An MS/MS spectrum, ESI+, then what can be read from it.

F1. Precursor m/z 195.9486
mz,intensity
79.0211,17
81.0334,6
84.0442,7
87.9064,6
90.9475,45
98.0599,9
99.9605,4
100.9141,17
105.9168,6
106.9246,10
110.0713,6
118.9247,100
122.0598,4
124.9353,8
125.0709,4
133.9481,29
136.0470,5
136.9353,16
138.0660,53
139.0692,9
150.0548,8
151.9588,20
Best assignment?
Reads as iron adduct ion (FeC3H8O4S+). Retention 1.8 min.

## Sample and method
Instrument: Orbitrap Fusion
Run type: standard
Method: positive mode, Orbitrap Fusion
Material: globomycin standard
Data set: Globomycin standard mass spectrums positive and negative mode MS and MS/MS
Tags: Globomycin standard
